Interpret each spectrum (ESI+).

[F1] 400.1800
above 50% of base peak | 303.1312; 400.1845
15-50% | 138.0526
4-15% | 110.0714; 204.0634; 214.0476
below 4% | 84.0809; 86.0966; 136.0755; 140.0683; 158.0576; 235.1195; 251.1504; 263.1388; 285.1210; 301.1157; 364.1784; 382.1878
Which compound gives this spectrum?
Candidate ion formulas, none certain: C15H30NO11+ 0.09. Low-mass fragments fit 110.0714 C5H8N3+. Retention 1.5 min.

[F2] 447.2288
above 50% of base peak | 263.1059 [C10H19N2O4S+ (loss of C9H16N2O2)]
15-50% | 86.0965 [C5H12N+]; 166.0530 [C5H12NO3S+]; 199.1075 [C9H15N2O3+]
4-15% | 84.0445 [C4H6NO+]; 84.0809 [C5H10N+]; 102.0551 [C4H8NO2+]; 110.0712 [C5H8N3+]; 129.1023 [C6H13N2O+]; 130.0497 [C5H8NO3+]; 147.0765 [C5H11N2O3+]; 157.1338 [C8H17N2O+]; 159.0919 [C10H11N2+]; 183.1491 [C10H19N2O+]; 211.1439 [C11H19N2O2+]; 229.1180 [C10H17N2O4+]
below 4% | 127.0866; 173.1284; 201.1232
Which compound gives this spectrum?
C19H35N4O6S+; most likely C19H34N4O6S as [M+H]+. No structure assigned. Likely class: Polypeptides. Confidence 0.71. Retention 1.5 min.

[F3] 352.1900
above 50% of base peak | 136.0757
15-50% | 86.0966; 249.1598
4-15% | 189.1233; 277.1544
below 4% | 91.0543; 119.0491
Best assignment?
Candidate ion formulas, none certain: C14H30N3O5S+ 0.18. Low-mass fragments fit 136.0757 C8H10NO+, 86.0966 C5H12N+. Retention 1.2 min.

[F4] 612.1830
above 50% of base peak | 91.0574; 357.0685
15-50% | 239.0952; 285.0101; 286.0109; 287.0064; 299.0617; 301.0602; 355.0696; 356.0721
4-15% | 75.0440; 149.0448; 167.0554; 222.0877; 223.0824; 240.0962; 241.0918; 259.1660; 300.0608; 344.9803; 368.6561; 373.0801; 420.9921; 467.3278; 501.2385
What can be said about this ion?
Low-mass fragments fit 149.0448 C5H9O5+, 75.0440 C3H7O2+. Retention 7.3 min.

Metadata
Listed for the study as a whole: Pseudomonas, Bacillus
Mass spectrometer: Q Exactive
Medium: LB
Time: 24 hours
Study: Pseud Bac timecourse
